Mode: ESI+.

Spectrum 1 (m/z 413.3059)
{85.065 : 30 "C5H9O+"; 109.101 : 14 "C8H13+"; 121.101 : 16; 130.050 : 22; 148.060 : 26; 157.101 : 18 "C12H13+"; 170.117 : 15; 182.117 : 57; 214.107 : 87; 215.110 : 20; 253.195 : 50 "C19H25+"; 271.205 : 100 "C19H27O+"; 394.273 : 17; 395.278 : 16}
Assignment: Best ion formula, uncertain: C27H41O3+. This scan alone may not settle the call. (p = 0.69). RT 438 s.

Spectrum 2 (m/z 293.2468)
{67.054 : 59 "C5H7+"; 69.070 : 10 "C5H9+"; 81.070 : 100 "C6H9+"; 95.085 : 90 "C7H11+"; 109.101 : 61 "C8H13+"; 121.101 : 11; 123.117 : 46 "C9H15+"; 137.132 : 20 "C10H17+"; 229.086 : 11; 243.210 : 12 "C18H27+ loss of CH6O2"; 257.080 : 50; 261.221 : 15 "C18H29O+ loss of CH4O"; 275.091 : 17; 293.247 : 41 "C19H33O2+ precursor"}
Assignment: A weak lead: FA 18:3 methyl ester, C19H32O2, [M+H]+. (p = 0.83). RT 440 s.

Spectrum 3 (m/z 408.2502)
{177.052 : 71 "C8H10NaO3+"; 178.055 : 4; 218.078 : 3; 367.223 : 100 "C22H32NaO3+ loss of C2H3N"; 368.226 : 16}
Assignment: Likely formula C24H35NO3 ([M+Na]+, ion C24H35NNaO3+). Another ion of the same compound would help confirm this. (p = 0.85). RT 441 s.

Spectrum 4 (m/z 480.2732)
{57.070 : 17 "C4H9+"; 67.054 : 22 "C5H7+"; 69.070 : 30 "C5H9+"; 71.085 : 20 "C5H11+"; 81.070 : 30 "C6H9+"; 83.085 : 27 "C6H11+"; 84.081 : 16 "C5H10N+"; 93.070 : 23 "C7H9+"; 95.085 : 46 "C7H11+"; 109.101 : 100 "C8H13+"; 121.101 : 21; 343.226 : 61 "C22H31O3+"; 355.224 : 22; 413.182 : 22}
Assignment: Best ion formula, uncertain: C29H38NO5+. Another ion of the same compound would help confirm this. (p = 0.78). RT 442 s.

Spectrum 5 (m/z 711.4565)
{177.052 : 45 "C8H10NaO3+"; 367.223 : 100 "C22H32NaO3+"; 368.226 : 13}
Assignment: Best ion formula, uncertain: C44H64NaO6+. Likely class: Prenol lipids. (p = 0.72). RT 442 s.

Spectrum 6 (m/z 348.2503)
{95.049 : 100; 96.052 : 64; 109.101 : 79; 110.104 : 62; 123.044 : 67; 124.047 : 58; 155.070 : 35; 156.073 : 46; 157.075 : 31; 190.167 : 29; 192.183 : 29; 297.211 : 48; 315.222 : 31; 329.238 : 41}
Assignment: Best ion formula, uncertain: C19H35NNaO3+. Another ion of the same compound would help confirm this. Some main peaks are unassigned, so the spectrum may be mixed. RT 442 s.

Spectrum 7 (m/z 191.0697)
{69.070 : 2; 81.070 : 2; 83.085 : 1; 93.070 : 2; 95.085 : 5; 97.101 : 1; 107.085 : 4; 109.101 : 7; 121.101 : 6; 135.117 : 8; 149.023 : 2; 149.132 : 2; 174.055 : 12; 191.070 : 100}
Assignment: Composition C11H11O3+; not identified further. May be an in-source fragment. RT 447 s.

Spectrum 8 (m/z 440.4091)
{62.060 : 15 "C2H8NO+"; 69.070 : 17 "C5H9+"; 81.070 : 15 "C6H9+"; 83.085 : 10 "C6H11+"; 95.085 : 12 "C7H11+"; 102.091 : 14 "C5H12NO+"; 201.163 : 24 "C15H21+"; 283.263 : 41 "C18H35O2+"; 300.289 : 10 "C18H38NO2+"; 320.197 : 19; 338.208 : 18; 340.320 : 67 "C21H42NO2+"; 400.248 : 12; 440.409 : 100 "C27H54NO3+ precursor"}
Assignment: Best ion formula, uncertain: C27H54NO3+. (p = 0.59). RT 450 s.

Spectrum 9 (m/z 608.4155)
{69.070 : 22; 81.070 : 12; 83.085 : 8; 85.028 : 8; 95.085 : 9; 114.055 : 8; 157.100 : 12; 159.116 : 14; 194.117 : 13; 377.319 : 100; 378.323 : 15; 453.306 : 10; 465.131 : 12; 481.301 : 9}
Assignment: Likely formula C34H54O8 ([M+NH4]+, ion C34H58NO8+). Some main peaks are unassigned, so the spectrum may be mixed. RT 451 s.

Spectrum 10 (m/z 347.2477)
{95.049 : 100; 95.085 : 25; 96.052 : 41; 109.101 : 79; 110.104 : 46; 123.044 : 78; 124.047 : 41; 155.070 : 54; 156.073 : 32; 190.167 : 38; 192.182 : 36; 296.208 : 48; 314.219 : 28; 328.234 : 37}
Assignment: Small ions: 123.044 C7H7O2+, 109.101 C8H13+, 95.085 C7H11+, 95.049 C6H7O+. RT 452 s.

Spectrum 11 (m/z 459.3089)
{57.070 : 20 "C4H9+"; 67.054 : 4; 69.070 : 100 "C5H9+"; 81.070 : 10 "C6H9+"; 83.085 : 30 "C6H11+"; 109.065 : 5 "C7H9O+"; 125.132 : 37 "C9H17+"; 127.075 : 30 "C7H11O2+"; 163.111 : 4; 191.106 : 9 "C12H15O2+"; 245.153 : 10 "C16H21O2+"; 315.231 : 84 "C21H31O2+"; 316.234 : 11; 333.241 : 6 "C21H33O3+"}
Assignment: [M+H]+ of C28H42O5; a weak lead is Chaxine B, CC(C)C(C)C=CC(C)C1CCC2C(=CC(=O)OC3(C)CCC(O)CC3=O)C(=O)CCC21C or something close to it. Likely class: Prenol lipids. (p = 0.52). RT 454 s.
Chance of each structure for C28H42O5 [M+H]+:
  0.38 Chaxine B, CC(C)C(C)C=CC(C)C1CCC2C(=CC(=O)OC3(C)CCC(O)CC3=O)C(=O)CCC21C
  0.22 CC(C)C(C)C=CC(C)C1CCC2C(=CC(=O)OC3CCC(C)(O)C(=O)C3)C(=O)CCC21C
  0.40 not listed

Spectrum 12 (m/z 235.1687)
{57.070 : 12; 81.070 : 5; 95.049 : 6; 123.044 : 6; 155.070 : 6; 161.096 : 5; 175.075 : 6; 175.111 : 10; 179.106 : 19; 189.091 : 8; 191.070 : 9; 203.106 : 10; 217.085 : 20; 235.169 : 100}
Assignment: Likely formula C15H22O2 ([M+H]+, ion C15H23O2+). RT 454 s.

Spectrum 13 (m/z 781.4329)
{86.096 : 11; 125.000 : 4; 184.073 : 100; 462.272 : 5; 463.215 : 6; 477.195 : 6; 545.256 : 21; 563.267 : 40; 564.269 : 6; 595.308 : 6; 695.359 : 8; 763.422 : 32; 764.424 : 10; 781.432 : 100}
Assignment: Losses from the precursor: H2O to 763.422. Small ions: 86.096 C5H12N+. RT 454 s.

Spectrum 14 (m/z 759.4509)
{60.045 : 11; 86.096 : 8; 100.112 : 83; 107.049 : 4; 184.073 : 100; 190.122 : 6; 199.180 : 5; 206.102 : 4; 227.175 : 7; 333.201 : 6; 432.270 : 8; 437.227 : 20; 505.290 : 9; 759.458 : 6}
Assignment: Small ions: 100.112 C6H14N+, 86.096 C5H12N+, 60.045 C2H6NO+. RT 454 s.

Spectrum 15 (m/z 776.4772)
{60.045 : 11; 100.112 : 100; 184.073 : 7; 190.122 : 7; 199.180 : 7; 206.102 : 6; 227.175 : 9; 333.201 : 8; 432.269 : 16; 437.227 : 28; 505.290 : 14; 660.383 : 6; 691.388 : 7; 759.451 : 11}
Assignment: Losses from the precursor: NH3 to 759.451. Small ions: 100.112 C6H14N+, 60.045 C2H6NO+. RT 454 s.

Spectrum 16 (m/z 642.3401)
{105.070 : 3; 107.049 : 9 "C7H7O+"; 133.065 : 10 "C9H9O+"; 135.080 : 93 "C9H11O+"; 136.084 : 4; 147.080 : 6 "C10H11O+"; 159.080 : 4 "C11H11O+"; 161.096 : 9 "C11H13O+"; 173.096 : 11 "C12H13O+"; 189.091 : 4; 191.106 : 100 "C12H15O2+ (piece *C(C)(C)c1ccc(OCC2CO2)cc1)"; 192.110 : 6; 325.179 : 8 "C21H25O3+"; 475.247 : 9 "C30H35O5+"}
Assignment: Likely CC(C)(c1ccc(OCC(O)COc2ccc(C(C)(C)c3ccc(OCC4CO4)cc3)cc2)cc1)c1ccc(OCC2CO2)cc1 (C39H44O7, [M+NH4]+). Likely class: Benzene and substituted derivatives. (p = 0.70). RT 455 s.
Chance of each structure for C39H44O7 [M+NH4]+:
  0.70 CC(C)(c1ccc(OCC(O)COc2ccc(C(C)(C)c3ccc(OCC4CO4)cc3)cc2)cc1)c1ccc(OCC2CO2)cc1
  0.30 not listed

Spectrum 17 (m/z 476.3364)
{57.070 : 17 "C4H9+"; 69.070 : 71 "C5H9+"; 81.070 : 13 "C6H9+"; 83.085 : 25 "C6H11+"; 95.085 : 12 "C7H11+"; 125.132 : 27 "C9H17+"; 127.075 : 13 "C7H11O2+"; 135.080 : 9 "C9H11O+"; 191.106 : 11 "C12H15O2+"; 245.153 : 8 "C16H21O2+"; 315.231 : 100 "C21H31O2+"; 316.233 : 12; 333.242 : 10 "C21H33O3+"; 417.260 : 97}
Assignment: [M+NH4]+ of C28H42O5; a weak lead is Chaxine B, CC(C)C(C)C=CC(C)C1CCC2C(=CC(=O)OC3(C)CCC(O)CC3=O)C(=O)CCC21C or something close to it. (p = 0.51). RT 456 s.
Chance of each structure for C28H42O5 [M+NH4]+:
  0.33 Chaxine B, CC(C)C(C)C=CC(C)C1CCC2C(=CC(=O)OC3(C)CCC(O)CC3=O)C(=O)CCC21C
  0.14 CC(C)C(C)C=CC(C)C1CCC2C(=CC(=O)OC3CCC(C)(O)C(=O)C3)C(=O)CCC21C
  0.53 not listed

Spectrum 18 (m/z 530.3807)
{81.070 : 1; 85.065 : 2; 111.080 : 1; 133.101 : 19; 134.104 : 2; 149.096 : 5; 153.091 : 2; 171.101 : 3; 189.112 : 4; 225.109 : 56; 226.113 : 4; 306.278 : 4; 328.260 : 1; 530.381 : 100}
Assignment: Small ions: 171.101 C9H15O3+, 149.096 C10H13O+. RT 456 s.

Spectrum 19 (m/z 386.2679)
{69.070 : 23 "C5H9+"; 95.085 : 12 "C7H11+"; 101.060 : 10 "C5H9O2+"; 111.044 : 11 "C6H7O2+"; 129.054 : 23 "C6H9O3+"; 147.065 : 30; 170.117 : 45 "C9H16NO2+"; 173.132 : 30 "C13H17+"; 175.148 : 11 "C13H19+"; 191.179 : 14 "C14H23+"; 196.133 : 23 "C11H18NO2+"; 214.107 : 92; 368.258 : 55 "C24H34NO2+ loss of H2O"; 386.268 : 100 "C24H36NO3+ precursor"}
Assignment: Likely formula C24H35NO3 ([M+H]+, ion C24H36NO3+). (p = 0.77). RT 457 s.

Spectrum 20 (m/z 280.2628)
{67.054 : 58 "C5H7+"; 69.070 : 46 "C5H9+"; 81.070 : 94 "C6H9+"; 83.085 : 46 "C6H11+"; 95.085 : 100 "C7H11+"; 97.101 : 36 "C7H13+"; 109.101 : 74 "C8H13+"; 121.101 : 22; 123.117 : 46 "C9H15+"; 135.117 : 21 "C10H15+"; 137.132 : 23 "C10H17+"; 245.226 : 55 "C18H29+ loss of H2O + NH3"; 263.236 : 89 "C18H31O+ loss of NH3"; 280.263 : 89 "C18H34NO+ precursor"}
Assignment: A weak lead: FA 18:2 amide, C18H33NO, [M+H]+. (p = 0.66). RT 458 s.

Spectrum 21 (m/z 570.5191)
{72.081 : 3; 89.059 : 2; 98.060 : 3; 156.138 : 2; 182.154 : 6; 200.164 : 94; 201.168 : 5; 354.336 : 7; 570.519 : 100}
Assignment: Formula candidates: C33H68N3O4+, score 0.27. RT 459 s.

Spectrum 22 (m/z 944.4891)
{107.049 : 9 "C7H7O+"; 133.065 : 5 "C9H9O+"; 135.080 : 100 "C9H11O+"; 136.083 : 4; 147.080 : 3; 161.096 : 3; 173.096 : 18 "C12H13O+"; 191.106 : 30 "C12H15O2+"; 209.117 : 38 "C12H17O3+"; 285.148 : 3; 325.179 : 14 "C21H25O3+"; 419.221 : 3; 475.247 : 3; 493.257 : 8 "C30H37O6+"}
Assignment: Likely formula C57H66O11 ([M+NH4]+, ion C57H70NO11+). (p = 0.85). RT 459 s.
Chance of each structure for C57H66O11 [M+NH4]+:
  0.16 CC(C)(c1ccc(OCC(O)CO)cc1)c1ccc(OCC(O)COc2ccc(C(C)(C)c3ccc(OCC(O)COc4ccc(C(C)(C)c5ccc(OCC6CO6)cc5)cc4)cc3)cc2)cc1 (in silico)
  0.84 not listed

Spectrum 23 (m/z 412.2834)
{69.070 : 9 "C5H9+"; 143.085 : 8 "C11H11+"; 170.117 : 17 "C9H16NO2+"; 182.117 : 69 "C10H16NO2+"; 196.096 : 10 "C10H14NO3+"; 213.163 : 14 "C16H21+"; 214.107 : 100; 215.111 : 6; 217.195 : 8 "C16H25+"; 225.163 : 10 "C17H21+"; 231.174 : 9 "C16H23O+"; 384.289 : 9 "C25H38NO2+ loss of CO"; 394.273 : 26 "C26H36NO2+ loss of H2O"; 412.283 : 57 "C26H38NO3+ precursor"}
Assignment: Composition C26H38NO3+; not identified further. Likely class: Prenol lipids. (p = 0.99). RT 459 s.

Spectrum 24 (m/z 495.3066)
{243.099 : 7 "C13H16NaO3+"; 257.115 : 3; 325.177 : 9 "C19H26NaO3+"; 326.184 : 10; 343.187 : 35 "C19H28NaO4+"; 344.191 : 4; 395.216 : 10; 423.249 : 3; 437.265 : 12 "C26H38NaO4+ loss of C3H6O"; 463.281 : 100 "C28H40NaO4+ loss of CH4O"; 464.284 : 16; 477.296 : 26 "C29H42NaO4+ loss of H2O"; 478.301 : 7; 495.308 : 68 "C29H44NaO5+ precursor"}
Assignment: Best ion formula, uncertain: C29H44NaO5+. (p = 0.56). RT 460 s.

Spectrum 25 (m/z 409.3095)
{69.070 : 11 "C5H9+"; 71.085 : 14 "C5H11+"; 185.132 : 6 "C14H17+"; 195.116 : 11 "C15H15+"; 213.127 : 22 "C15H17O+"; 223.148 : 5 "C17H19+"; 263.179 : 5 "C20H23+"; 267.174 : 26 "C19H23O+"; 295.205 : 8 "C21H27O+"; 307.205 : 5 "C22H27O+"; 309.221 : 10 "C22H29O+"; 321.220 : 12 "C23H29O+ loss of C5H12O"; 391.298 : 9 "C28H39O+ loss of H2O"; 409.309 : 100 "C28H41O2+ precursor"}
Assignment: Best ion formula, uncertain: C28H41O2+. This scan alone may not settle the call. (p = 0.80). RT 460 s.

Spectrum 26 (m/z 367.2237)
{62.060 : 39; 69.070 : 5 "C5H9+"; 81.070 : 4 "C6H9+"; 95.085 : 8 "C7H11+"; 97.101 : 4 "C7H13+"; 109.101 : 4 "C8H13+"; 121.101 : 3; 177.052 : 79 "C8H10NaO3+"; 178.055 : 4; 218.078 : 4; 309.277 : 4; 326.305 : 26; 327.308 : 3; 367.223 : 100 "C22H32NaO3+ precursor"}
Assignment: Likely formula C22H32O3 ([M+Na]+, ion C22H32NaO3+). (p = 0.86). RT 460 s.

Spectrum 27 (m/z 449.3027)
{69.070 : 1 "C5H9+"; 71.085 : 1 "C5H11+"; 81.070 : 1 "C6H9+"; 95.085 : 1 "C7H11+"; 141.016 : 1; 145.028 : 3 "C9H5O2+"; 161.132 : 2 "C12H17+"; 162.135 : 1; 177.054 : 16 "C10H9O3+"; 178.058 : 1; 360.323 : 2; 393.069 : 2; 409.309 : 4 "C28H41O2+ loss of HNaO"; 449.302 : 100 "C28H42NaO3+ precursor"}
Assignment: Best ion formula, uncertain: C28H42NaO3+. Another ion of the same compound would help confirm this. (p = 0.83). RT 461 s.

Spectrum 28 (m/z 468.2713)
{57.070 : 3 "C4H9+"; 69.070 : 12 "C5H9+"; 83.085 : 4 "C6H11+"; 95.085 : 2 "C7H11+"; 107.085 : 2 "C8H11+"; 109.101 : 2 "C8H13+"; 133.101 : 2; 149.132 : 2 "C11H17+"; 207.086 : 7; 208.094 : 6 "C9H15NNaO3+"; 285.184 : 2 "C19H25O2+"; 409.309 : 6; 427.324 : 2; 468.270 : 100 "C26H39NNaO5+ precursor"}
Assignment: Likely formula C26H39NO5 ([M+Na]+, ion C26H39NNaO5+). (p = 0.80). RT 461 s.

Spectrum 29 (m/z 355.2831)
{67.054 : 47 "C5H7+"; 69.070 : 32 "C5H9+"; 81.070 : 91 "C6H9+"; 83.085 : 34 "C6H11+"; 95.085 : 91 "C7H11+"; 109.101 : 67 "C8H13+"; 121.101 : 44; 123.117 : 47 "C9H15+"; 135.117 : 30 "C10H15+"; 161.132 : 30 "C12H17+"; 245.226 : 91 "C18H29+"; 263.236 : 100 "C18H31O+ loss of C3H8O3"; 337.272 : 61 "C21H37O3+ loss of H2O"; 355.284 : 38 "C21H39O4+ precursor"}
Assignment: Likely formula C21H38O4 ([M+H]+, ion C21H39O4+). (p = 0.97). RT 462 s.

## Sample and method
Sample origin: Alternaria
MS platform: Q Exactive
Method: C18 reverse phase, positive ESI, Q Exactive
Extract: ethyl acetate
Time: 3 weeks
Material: fungal culture extract
Project: Chemical and Genetic Fungal Diversity
